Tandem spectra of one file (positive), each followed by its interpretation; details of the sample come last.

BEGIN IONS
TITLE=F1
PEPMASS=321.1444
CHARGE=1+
67.0547 2
81.0704 2
95.0859 3
109.1013 2
212.1070 2
214.1227 3
215.0817 4 C12H11N2O2+
215.1179 4
228.0886 3
229.0967 3
229.1337 4
230.1174 2
242.1029 2
243.1129 32 C14H15N2O2+
257.1284 26 C15H17N2O2+
258.1123 31 C15H16NO3+
285.1232 100 C16H17N2O3+
286.1080 3
303.1330 11
304.1171 4
END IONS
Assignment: Ion C16H21N2O5+, likely [M+H]+ of C16H20N2O5; structure open. Observed at 363 s.

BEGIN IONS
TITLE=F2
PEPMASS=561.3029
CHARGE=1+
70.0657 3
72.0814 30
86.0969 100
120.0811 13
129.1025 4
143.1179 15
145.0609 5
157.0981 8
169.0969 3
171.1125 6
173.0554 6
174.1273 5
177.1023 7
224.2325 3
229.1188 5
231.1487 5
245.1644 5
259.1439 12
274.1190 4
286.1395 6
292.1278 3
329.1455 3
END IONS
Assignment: Fragments with one fitting formula: 157.0981 C7H13N2O2+, 145.0609 C5H9N2O3+, 143.1179 C7H15N2O+, 120.0811 C8H10N+, 86.0969 C5H12N+, 72.0814 C4H10N+. Often a marker: 86.0969 (leucine or isoleucine immonium); isomers are possible. No formula scored well. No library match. Observed at 361 s.

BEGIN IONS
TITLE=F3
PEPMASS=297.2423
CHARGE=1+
69.0704 22 C5H9+
71.0498 31 C4H7O+
73.0473 28
81.0702 55 C6H9+
85.0651 23 C5H9O+
91.0578 30
93.0703 31 C7H9+
95.0861 60 C7H11+
99.0807 27 C6H11O+
107.0856 29 C8H11+
109.1014 100 C8H13+
121.1015 33 C9H13+
123.1173 25 C9H15+
125.0963 34 C8H13O+
127.1118 42 C8H15O+
133.1005 22
135.1167 31 C10H15+
175.1483 34
193.1586 30 C13H21O+
266.9992 29
281.0497 22
283.0301 84
END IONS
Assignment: Ion C18H33O3+, likely [M+H]+ of C18H32O3; structure open. Observed at 361 s.

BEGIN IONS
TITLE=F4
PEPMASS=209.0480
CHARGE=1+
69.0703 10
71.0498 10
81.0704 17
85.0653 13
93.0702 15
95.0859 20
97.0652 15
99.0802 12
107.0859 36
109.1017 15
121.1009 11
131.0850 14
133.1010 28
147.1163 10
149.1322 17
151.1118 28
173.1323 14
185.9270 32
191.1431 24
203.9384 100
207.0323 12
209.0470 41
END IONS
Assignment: Reads as inorganic or metal-containing ion. This scan alone may not settle the call. Observed at 366 s.

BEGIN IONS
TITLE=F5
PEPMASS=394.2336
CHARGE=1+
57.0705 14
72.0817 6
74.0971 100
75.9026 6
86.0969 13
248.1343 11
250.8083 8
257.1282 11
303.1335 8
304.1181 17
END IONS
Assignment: Fragments with one fitting formula: 86.0969 C5H12N+, 74.0971 C4H12N+. No formula scored well. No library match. Observed at 384 s.

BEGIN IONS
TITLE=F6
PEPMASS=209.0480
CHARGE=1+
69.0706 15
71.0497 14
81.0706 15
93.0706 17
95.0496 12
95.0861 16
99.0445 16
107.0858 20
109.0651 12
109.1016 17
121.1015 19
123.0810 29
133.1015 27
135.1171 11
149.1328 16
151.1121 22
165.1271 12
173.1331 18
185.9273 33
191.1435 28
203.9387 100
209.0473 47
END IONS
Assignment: Reads as inorganic or metal-containing ion. This scan alone may not settle the call. Observed at 382 s.

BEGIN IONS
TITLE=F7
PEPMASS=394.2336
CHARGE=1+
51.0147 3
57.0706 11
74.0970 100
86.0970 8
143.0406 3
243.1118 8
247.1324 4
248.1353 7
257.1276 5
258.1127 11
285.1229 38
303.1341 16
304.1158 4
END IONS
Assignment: Fragments with one fitting formula: 86.0970 C5H12N+, 74.0970 C4H12N+. No formula scored well. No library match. Observed at 362 s.

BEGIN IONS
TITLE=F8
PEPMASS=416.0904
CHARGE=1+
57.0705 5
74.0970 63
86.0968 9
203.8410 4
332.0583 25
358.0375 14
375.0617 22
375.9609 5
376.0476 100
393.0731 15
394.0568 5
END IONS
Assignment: Fragments with one fitting formula: 86.0968 C5H12N+, 74.0970 C4H12N+. No formula scored well. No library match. Observed at 380 s.

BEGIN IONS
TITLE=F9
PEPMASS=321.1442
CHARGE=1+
140.0707 3
164.0708 2
212.1071 3
214.1244 2
215.0817 3
215.1175 2
228.0890 4
229.0968 3
229.1333 3
240.1019 2
242.1033 2
243.1127 30 C14H15N2O2+
257.1283 24 C15H17N2O2+
258.1123 37 C15H16NO3+
285.1232 100 C16H17N2O3+
286.1068 3
303.1337 8
304.1177 4
END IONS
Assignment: Ion C16H21N2O5+, likely [M+H]+ of C16H20N2O5; structure open. Observed at 358 s.

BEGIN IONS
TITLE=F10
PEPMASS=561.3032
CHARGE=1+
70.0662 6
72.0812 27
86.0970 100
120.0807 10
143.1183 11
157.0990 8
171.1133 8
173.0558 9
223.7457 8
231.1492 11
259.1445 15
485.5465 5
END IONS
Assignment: Fragments with one fitting formula: 173.0558 C6H9N2O4+, 171.1133 C8H15N2O2+, 143.1183 C7H15N2O+, 120.0807 C8H10N+, 86.0970 C5H12N+, 72.0812 C4H10N+. Often a marker: 86.0970 (leucine or isoleucine immonium); isomers are possible. No formula scored well. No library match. Observed at 375 s.

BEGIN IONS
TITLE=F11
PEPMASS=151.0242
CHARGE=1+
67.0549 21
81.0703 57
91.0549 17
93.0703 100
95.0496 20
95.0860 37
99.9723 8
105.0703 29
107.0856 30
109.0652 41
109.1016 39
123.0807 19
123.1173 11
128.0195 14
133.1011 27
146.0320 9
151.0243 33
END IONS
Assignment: No formula scored well. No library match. Observed at 385 s.

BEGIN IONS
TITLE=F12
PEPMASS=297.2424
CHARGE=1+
55.0551 11 C4H7+
67.0550 16 C5H7+
69.0705 26 C5H9+
71.0498 11 C4H7O+
81.0704 100 C6H9+
83.0859 16 C6H11+
93.0705 20 C7H9+
95.0860 37 C7H11+
99.0810 47 C6H11O+
107.0860 23 C8H11+
109.1015 71 C8H13+
113.0964 35 C7H13O+
121.1016 27 C9H13+
123.1171 28 C9H15+
125.0962 20 C8H13O+
133.1013 15 C10H13+
135.1175 15 C10H15+
147.1168 16 C11H15+
149.1327 12 C11H17+
261.2218 12 C18H29O+
279.2314 15
283.0312 24
END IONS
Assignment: A weak lead: FA 18:1;O2, C18H34O4, [M+H-H2O]+. Observed at 375 s.

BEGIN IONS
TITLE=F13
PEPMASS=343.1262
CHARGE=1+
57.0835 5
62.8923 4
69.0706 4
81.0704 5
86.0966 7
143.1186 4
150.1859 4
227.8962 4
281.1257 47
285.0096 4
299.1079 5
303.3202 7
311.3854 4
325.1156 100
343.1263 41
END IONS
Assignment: Ion formula C16H20N2NaO5+; adduct and structure open. This ion alone may not settle the call. Observed at 362 s.

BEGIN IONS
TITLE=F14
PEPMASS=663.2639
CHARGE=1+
72.0816 6 C4H10N+
86.0968 9 C5H12N+
281.1260 21
325.1165 65 C16H18N2NaO4+
343.1264 100
END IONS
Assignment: Best ion formula, uncertain: C32H40N4NaO10+. Observed at 379 s.

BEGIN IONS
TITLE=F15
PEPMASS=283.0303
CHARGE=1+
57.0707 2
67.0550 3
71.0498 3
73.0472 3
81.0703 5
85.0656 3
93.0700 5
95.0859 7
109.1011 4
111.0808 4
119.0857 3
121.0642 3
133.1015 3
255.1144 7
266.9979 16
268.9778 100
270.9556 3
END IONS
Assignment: Reads as inorganic or metal-containing ion. This scan alone may not settle the call. Observed at 386 s.

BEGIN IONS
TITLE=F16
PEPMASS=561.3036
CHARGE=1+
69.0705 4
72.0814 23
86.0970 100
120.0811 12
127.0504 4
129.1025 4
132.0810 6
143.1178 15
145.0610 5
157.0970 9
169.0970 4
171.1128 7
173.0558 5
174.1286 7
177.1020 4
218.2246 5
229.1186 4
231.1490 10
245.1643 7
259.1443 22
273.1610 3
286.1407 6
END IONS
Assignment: Fragments with one fitting formula: 174.1286 C12H16N+, 173.0558 C6H9N2O4+, 171.1128 C8H15N2O2+, 132.0810 C9H10N+, 120.0811 C8H10N+, 86.0970 C5H12N+, 72.0814 C4H10N+. Often a marker: 86.0970 (leucine or isoleucine immonium); isomers are possible. No formula scored well. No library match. Observed at 370 s.

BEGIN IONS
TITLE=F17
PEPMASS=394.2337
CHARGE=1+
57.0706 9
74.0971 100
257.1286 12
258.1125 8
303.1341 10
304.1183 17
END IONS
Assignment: Fragments with one fitting formula: 74.0971 C4H12N+. Tentative formulas, best first: C20H32N3O5+ (34% of fragment height). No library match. Observed at 378 s.

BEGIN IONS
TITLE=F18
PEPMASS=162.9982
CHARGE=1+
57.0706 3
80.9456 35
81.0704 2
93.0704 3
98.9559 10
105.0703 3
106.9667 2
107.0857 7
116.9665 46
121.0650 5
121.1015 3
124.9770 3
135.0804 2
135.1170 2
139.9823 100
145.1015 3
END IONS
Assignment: Reads as inorganic or metal-containing ion. Observed at 367 s.

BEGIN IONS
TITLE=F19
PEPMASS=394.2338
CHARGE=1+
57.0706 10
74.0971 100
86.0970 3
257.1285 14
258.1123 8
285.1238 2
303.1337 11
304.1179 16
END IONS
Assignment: Fragments with one fitting formula: 74.0971 C4H12N+. Tentative formulas, best first: C20H32N3O5+ (35% of fragment height). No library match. Observed at 371 s.

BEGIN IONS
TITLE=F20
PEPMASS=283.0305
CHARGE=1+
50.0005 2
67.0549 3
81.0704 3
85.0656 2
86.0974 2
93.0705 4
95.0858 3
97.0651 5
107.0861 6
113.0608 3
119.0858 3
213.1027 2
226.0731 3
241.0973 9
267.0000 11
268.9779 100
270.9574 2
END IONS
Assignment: Reads as inorganic or metal-containing ion. This scan alone may not settle the call. Observed at 369 s.

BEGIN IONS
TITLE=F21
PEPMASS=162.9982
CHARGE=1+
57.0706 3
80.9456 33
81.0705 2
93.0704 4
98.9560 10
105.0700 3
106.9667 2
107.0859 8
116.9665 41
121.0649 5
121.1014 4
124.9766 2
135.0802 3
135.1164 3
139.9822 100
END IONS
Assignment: Reads as inorganic or metal-containing ion. Observed at 373 s.

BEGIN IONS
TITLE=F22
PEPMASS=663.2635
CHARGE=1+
70.0656 6 C4H8N+
72.0814 3
75.0101 2
79.9783 3
86.0970 4
281.1263 32 C15H18N2NaO2+
302.8249 3
325.1156 100 C13H17N4O6+
343.1262 99 C13H19N4O7+
343.1742 4
358.0434 3
394.2187 3
END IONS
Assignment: Best ion formula, uncertain: C32H40N4NaO10+. Observed at 359 s.

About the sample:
Source: Fischerella muscicola PCC 7414
MS platform: Q Exactive HF
Preparation in this study: Shaking flask cultures centrifuged; supernatant extracted by SPE, cell pellet extracted with 80% methanol; Q Exactive HF non-targeted LC-MS/MS.
Run details: setting: shaking flask culture; material: culture supernatant; extract: solid phase extraction
Dataset: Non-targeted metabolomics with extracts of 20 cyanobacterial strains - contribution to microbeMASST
